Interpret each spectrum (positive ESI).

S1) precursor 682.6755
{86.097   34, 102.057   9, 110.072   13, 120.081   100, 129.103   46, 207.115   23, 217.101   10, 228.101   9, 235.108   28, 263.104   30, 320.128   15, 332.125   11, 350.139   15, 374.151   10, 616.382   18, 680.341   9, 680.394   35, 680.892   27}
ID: By mass alone: 129.103 C6H13N2O+, 120.081 C8H10N+, 86.097 C5H12N+. Possible markers: 120.081 (phenylalanine immonium), 86.097 (leucine or isoleucine immonium). No confident formula. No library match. Retention 3.7 min.

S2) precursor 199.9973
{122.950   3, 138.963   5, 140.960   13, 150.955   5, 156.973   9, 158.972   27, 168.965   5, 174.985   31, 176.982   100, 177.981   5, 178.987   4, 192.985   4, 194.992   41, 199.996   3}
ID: Likely inorganic or metal-containing ion. Retention 3.7 min.

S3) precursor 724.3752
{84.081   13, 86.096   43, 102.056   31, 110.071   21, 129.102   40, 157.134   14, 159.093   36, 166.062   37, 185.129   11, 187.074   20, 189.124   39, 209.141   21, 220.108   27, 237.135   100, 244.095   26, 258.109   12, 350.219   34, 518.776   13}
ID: By mass alone: 102.056 C4H8NO2+, 86.096 C5H12N+, 84.081 C5H10N+. Possible markers: 86.096 (leucine or isoleucine immonium). No confident formula. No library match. Retention 3.7 min.

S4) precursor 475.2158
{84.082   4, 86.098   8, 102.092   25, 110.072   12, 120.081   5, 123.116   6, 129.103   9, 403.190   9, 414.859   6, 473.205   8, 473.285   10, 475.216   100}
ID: By mass alone: 129.103 C6H13N2O+, 120.081 C8H10N+, 86.098 C5H12N+, 84.082 C5H10N+. Possible markers: 120.081 (phenylalanine immonium), 86.098 (leucine or isoleucine immonium), 84.082 (lysine or pipecolate immonium). No confident formula. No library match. Retention 3.8 min.

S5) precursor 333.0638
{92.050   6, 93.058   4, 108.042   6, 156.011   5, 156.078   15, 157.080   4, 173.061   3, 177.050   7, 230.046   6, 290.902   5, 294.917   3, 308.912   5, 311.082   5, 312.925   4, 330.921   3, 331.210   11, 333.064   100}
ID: Composition C12H14N4NaO4S+; not identified further. This scan alone may not settle the call. Retention 3.8 min.

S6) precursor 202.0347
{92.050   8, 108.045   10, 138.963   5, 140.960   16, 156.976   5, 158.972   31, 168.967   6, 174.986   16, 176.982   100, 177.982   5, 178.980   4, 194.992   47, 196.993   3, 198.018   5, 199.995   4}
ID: Likely inorganic or metal-containing ion. Retention 3.8 min.

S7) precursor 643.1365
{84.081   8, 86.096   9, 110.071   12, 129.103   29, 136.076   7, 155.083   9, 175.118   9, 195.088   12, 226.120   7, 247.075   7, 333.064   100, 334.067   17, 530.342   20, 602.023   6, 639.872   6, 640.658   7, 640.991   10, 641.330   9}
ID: Best ion formula, uncertain: C24H28N8NaO8S2+. This scan alone may not settle the call. Retention 3.9 min.
Annotated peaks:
- 84.081 C5H10N+
- 86.096 C5H12N+
- 110.071 C5H8N3+
- 129.103 C6H13N2O+
- 136.076 C8H10NO+
- 155.083 C7H11N2O2+

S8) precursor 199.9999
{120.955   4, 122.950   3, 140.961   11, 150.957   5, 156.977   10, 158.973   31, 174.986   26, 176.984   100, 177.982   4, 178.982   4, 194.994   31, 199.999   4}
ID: Likely inorganic or metal-containing ion. Retention 3.9 min.

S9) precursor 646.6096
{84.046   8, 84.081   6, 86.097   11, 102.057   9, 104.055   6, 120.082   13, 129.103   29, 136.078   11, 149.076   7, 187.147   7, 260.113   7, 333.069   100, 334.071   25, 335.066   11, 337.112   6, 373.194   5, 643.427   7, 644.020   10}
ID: By mass alone: 129.103 C6H13N2O+, 86.097 C5H12N+, 84.081 C5H10N+, 84.046 C4H6NO+. No confident formula. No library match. Retention 3.9 min.

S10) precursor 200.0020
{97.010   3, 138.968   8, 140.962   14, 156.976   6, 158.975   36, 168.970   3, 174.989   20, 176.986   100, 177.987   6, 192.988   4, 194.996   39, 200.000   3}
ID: Likely inorganic or metal-containing ion. Retention 3.9 min.

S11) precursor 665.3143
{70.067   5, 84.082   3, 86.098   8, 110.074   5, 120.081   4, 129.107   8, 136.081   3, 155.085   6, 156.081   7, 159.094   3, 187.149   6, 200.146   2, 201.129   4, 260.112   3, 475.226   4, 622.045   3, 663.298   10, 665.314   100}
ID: By mass alone: 156.081 C11H10N+, 120.081 C8H10N+, 86.098 C5H12N+, 84.082 C5H10N+. Possible markers: 120.081 (phenylalanine immonium), 86.098 (leucine or isoleucine immonium), 84.082 (lysine or pipecolate immonium). No confident formula. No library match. Retention 3.9 min.

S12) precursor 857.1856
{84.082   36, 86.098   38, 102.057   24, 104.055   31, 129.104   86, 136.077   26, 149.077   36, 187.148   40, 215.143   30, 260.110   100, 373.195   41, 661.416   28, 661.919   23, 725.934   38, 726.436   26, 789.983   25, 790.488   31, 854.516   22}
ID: By mass alone: 136.077 C8H10NO+. Possible markers: 136.077 (tyrosine immonium). No confident formula. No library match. Retention 3.9 min.

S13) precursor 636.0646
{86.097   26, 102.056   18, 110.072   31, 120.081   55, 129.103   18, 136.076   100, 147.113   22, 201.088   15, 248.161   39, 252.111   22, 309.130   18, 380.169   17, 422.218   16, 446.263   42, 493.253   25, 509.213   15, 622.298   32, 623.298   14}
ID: By mass alone: 147.113 C6H15N2O2+, 120.081 C8H10N+, 102.056 C4H8NO2+, 86.097 C5H12N+. Possible markers: 120.081 (phenylalanine immonium), 86.097 (leucine or isoleucine immonium). No confident formula. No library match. Retention 4.0 min.

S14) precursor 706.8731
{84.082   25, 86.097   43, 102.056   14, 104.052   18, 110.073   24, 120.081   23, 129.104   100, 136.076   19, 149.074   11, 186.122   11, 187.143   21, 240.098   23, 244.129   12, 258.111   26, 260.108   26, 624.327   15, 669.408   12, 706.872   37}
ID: By mass alone: 129.104 C6H13N2O+, 120.081 C8H10N+, 102.056 C4H8NO2+, 86.097 C5H12N+, 84.082 C5H10N+. Possible markers: 120.081 (phenylalanine immonium), 86.097 (leucine or isoleucine immonium), 84.082 (lysine or pipecolate immonium). No confident formula. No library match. Retention 4.0 min.

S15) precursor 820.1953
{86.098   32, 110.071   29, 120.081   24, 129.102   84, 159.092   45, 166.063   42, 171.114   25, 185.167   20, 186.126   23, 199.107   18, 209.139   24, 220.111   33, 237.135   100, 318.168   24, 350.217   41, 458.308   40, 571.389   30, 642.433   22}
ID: By mass alone: 159.092 C10H11N2+, 120.081 C8H10N+, 110.071 C5H8N3+. Possible markers: 159.092 (tryptophan immonium), 120.081 (phenylalanine immonium), 110.071 (histidine immonium). No confident formula. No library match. Retention 4.0 min.

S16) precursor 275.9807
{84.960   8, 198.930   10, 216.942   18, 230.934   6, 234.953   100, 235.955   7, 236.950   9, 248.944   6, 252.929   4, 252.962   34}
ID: Likely inorganic or metal-containing ion. Retention 4.1 min.

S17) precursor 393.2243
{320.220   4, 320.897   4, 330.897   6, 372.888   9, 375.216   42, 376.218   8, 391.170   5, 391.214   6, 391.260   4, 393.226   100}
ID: Ion C20H34NaO6+, likely [M+Na]+ of C20H34O6; structure open. Retention 4.1 min.
Candidates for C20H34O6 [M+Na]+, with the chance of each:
- 6-keto-PGF1a, CCCCCC(O)C=CC1C(O)CC(O)C1CC(=O)CCCCC(=O)O 46%
- something else 54%
Annotated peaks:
- 375.216 C20H32NaO5+ (H2O lost)
- 393.226 C20H34NaO6+ precursor

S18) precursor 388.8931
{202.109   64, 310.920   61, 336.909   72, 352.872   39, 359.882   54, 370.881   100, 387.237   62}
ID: Likely inorganic or metal-containing ion. This scan alone may not settle the call. Retention 4.2 min.

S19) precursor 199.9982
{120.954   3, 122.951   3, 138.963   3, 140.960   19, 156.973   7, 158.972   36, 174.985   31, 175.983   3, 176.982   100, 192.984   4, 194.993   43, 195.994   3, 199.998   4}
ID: Likely inorganic or metal-containing ion. Retention 4.3 min.

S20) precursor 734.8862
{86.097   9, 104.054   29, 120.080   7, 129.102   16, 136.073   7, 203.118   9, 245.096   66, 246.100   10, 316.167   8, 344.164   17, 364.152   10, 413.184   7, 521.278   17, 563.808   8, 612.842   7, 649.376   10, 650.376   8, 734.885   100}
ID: By mass alone: 86.097 C5H12N+. No confident formula. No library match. Retention 4.4 min.

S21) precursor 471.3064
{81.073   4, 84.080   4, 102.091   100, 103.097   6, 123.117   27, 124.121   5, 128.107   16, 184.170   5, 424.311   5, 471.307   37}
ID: Ion C24H43N2O7+, likely [M+H]+ of C24H42N2O7; structure open. Retention 4.7 min.
Annotated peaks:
- 84.080 C5H10N+
- 102.091 C5H12NO+
- 123.117 C9H15+
- 128.107 C7H14NO+
- 184.170 C11H22NO+
- 471.307 C24H43N2O7+ precursor

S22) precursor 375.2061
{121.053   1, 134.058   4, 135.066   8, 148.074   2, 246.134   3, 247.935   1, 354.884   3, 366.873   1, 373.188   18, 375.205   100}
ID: Best ion formula, uncertain: C24H27N2O2+. This scan alone may not settle the call. Retention 4.7 min.

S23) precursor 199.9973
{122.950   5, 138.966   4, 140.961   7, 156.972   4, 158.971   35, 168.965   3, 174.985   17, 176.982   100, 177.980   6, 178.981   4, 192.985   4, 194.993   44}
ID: Likely inorganic or metal-containing ion. Retention 4.8 min.

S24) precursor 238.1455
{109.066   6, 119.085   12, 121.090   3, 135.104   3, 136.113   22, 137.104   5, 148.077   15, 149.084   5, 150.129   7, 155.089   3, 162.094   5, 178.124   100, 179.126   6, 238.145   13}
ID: Ion C13H20NO3+, likely [M+H]+ of C13H19NO3; structure open. Retention 4.9 min.
Annotated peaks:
- 119.085 C9H11+
- 136.113 C9H14N+
- 148.077 C9H10NO+ (C4H10O2 lost)
- 150.129 C10H16N+ (C3H4O3 lost)
- 178.124 C11H16NO+ (C2H4O2 lost)
- 238.145 C13H20NO3+ precursor

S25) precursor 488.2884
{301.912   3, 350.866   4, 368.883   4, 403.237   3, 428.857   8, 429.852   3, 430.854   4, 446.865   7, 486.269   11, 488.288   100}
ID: Best ion formula, uncertain: C28H39N3NaO3+. This scan alone may not settle the call. Retention 5.0 min.

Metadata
Sample origin: Mus musculus
Mass spectrometer: impact
Preparation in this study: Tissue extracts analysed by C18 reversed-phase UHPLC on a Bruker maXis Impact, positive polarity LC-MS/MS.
Treatment: Trichomonas colonization
Material: cervix
Method: C18 RP-UHPLC positive maXis Impact
